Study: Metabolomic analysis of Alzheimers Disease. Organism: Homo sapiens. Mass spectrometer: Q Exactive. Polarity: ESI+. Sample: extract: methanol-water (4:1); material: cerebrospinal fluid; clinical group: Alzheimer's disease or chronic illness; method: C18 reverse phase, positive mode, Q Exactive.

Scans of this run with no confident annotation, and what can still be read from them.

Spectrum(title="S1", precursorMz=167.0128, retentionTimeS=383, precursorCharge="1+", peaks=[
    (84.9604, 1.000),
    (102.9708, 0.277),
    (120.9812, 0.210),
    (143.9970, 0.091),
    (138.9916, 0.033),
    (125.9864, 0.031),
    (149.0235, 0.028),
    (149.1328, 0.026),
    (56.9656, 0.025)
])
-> Likely inorganic or metal-containing ion.

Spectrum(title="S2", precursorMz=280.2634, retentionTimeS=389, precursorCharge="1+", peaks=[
    (280.2632, 1.000, "C18H34NO+ precursor"),
    (95.0861, 0.558, "C7H11+"),
    (81.0705, 0.523, "C6H9+"),
    (69.0706, 0.495, "C5H9+"),
    (83.0862, 0.483, "C6H11+"),
    (263.2371, 0.380, "C18H31O+"),
    (109.1016, 0.368, "C8H13+"),
    (97.1018, 0.357, "C7H13+"),
    (245.2266, 0.315, "C18H29+"),
    (67.0550, 0.274, "C5H7+"),
    (55.0551, 0.218, "C4H7+"),
    (123.1172, 0.196, "C9H15+"),
    (57.0707, 0.193, "C4H9+"),
    (133.1014, 0.179, "C10H13+")
])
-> Composition C18H34NO+; not identified further. Class: Fatty Acyls.

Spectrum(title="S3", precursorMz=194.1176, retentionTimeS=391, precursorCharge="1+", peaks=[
    (194.1177, 1.000, "C11H16NO2+ precursor"),
    (135.0443, 0.589, "C8H7O2+"),
    (58.0660, 0.177, "C3H8N+"),
    (111.9688, 0.104),
    (129.9792, 0.072),
    (107.0495, 0.034, "C7H7O+"),
    (70.9425, 0.023)
])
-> Tentatively (4-carboxyphenyl)methyl-trimethylazanium, C[N+](C)(C)Cc1ccc(C(=O)O)cc1 (C11H16NO2, [M]+).
Structure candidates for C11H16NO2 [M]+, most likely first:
- (4-carboxyphenyl)methyl-trimethylazanium, C[N+](C)(C)Cc1ccc(C(=O)O)cc1 (0.58)
- (3-carboxyphenyl)methyl-trimethylazanium, C[N+](C)(C)Cc1cccc(C(=O)O)c1 (0.06)
- other (0.36)

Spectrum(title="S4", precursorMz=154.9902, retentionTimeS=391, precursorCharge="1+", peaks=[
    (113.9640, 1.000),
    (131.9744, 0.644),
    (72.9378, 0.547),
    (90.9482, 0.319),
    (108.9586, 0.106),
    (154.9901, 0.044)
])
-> Likely inorganic or metal-containing ion.

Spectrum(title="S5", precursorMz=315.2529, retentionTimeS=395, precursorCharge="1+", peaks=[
    (95.0861, 1.000, "C7H11+"),
    (81.0705, 0.755, "C6H9+"),
    (315.2537, 0.665, "C18H35O4+ precursor"),
    (83.0862, 0.570, "C6H11+"),
    (109.1014, 0.561, "C8H13+"),
    (57.0707, 0.467, "C4H9+"),
    (135.1169, 0.459, "C10H15+"),
    (121.1013, 0.446, "C9H13+"),
    (97.1018, 0.430, "C7H13+"),
    (69.0706, 0.419, "C5H9+"),
    (71.0863, 0.418, "C5H11+"),
    (233.2265, 0.407, "C17H29+"),
    (67.0550, 0.377, "C5H7+"),
    (149.1326, 0.313, "C11H17+")
])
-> [M+H]+ of C18H34O4; a weak lead is Octadecanedioic acid, O=C(O)CCCCCCCCCCCCCCCCC(=O)O or something close to it.
Structure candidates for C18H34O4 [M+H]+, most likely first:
- Octadecanedioic acid, O=C(O)CCCCCCCCCCCCCCCCC(=O)O (0.60)
- other (0.40)

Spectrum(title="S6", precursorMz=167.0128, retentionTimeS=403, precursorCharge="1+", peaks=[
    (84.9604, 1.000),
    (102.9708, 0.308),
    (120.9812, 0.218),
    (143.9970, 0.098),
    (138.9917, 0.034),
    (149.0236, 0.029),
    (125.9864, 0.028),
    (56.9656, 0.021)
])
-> Likely inorganic or metal-containing ion.

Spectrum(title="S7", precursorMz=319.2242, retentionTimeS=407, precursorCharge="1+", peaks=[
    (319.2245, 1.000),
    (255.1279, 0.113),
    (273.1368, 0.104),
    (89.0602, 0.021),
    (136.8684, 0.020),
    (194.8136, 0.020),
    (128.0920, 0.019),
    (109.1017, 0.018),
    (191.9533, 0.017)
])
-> Composition C18H32NaO3+; not identified further. This ion alone may not settle the call.

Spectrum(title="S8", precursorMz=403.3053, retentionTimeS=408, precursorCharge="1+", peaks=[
    (69.0343, 1.000, "C4H5O+"),
    (129.0549, 0.886, "C6H9O3+"),
    (83.0497, 0.513, "C5H7O+"),
    (57.0707, 0.493, "C4H9+"),
    (71.0863, 0.439, "C5H11+"),
    (111.0444, 0.435, "C6H7O2+"),
    (95.0861, 0.425, "C7H11+"),
    (81.0342, 0.292, "C5H5O+"),
    (85.1018, 0.281, "C6H13+"),
    (85.0290, 0.271, "C4H5O2+"),
    (81.0706, 0.236, "C6H9+"),
    (109.1016, 0.213, "C8H13+"),
    (83.0862, 0.210, "C6H11+"),
    (99.0445, 0.184, "C5H7O2+")
])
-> [M+H]+ of C22H42O6; a weak lead is Span 40, CCCCCCCCCCCCCCCC(=O)OCC(O)C1OCC(O)C1O or something close to it. Class: Fatty Acyls.
Structure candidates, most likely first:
- Span 40, CCCCCCCCCCCCCCCC(=O)OCC(O)C1OCC(O)C1O as [M+H]+ (0.66)
- CCCCCCCCCCCCCCCC(=O)OC(C(O)CO)C(O)C(O)CO as [M+H-H2O]+ (0.07)
- CCCCCCCCCCCCCCCC(=O)OC(CO)C(O)C(O)C(O)CO as [M+H-H2O]+ (0.06)
- 2,3,4,5,6-pentahydroxyhexyl hexadecanoate, CCCCCCCCCCCCCCCC(=O)OCC(O)C(O)C(O)C(O)CO as [M+H-H2O]+ (0.05)
- CCCCCCCCCCCCCCCC(=O)OC(CO)C1OCC(O)C1O as [M+H]+ (0.04)
- other (0.12)
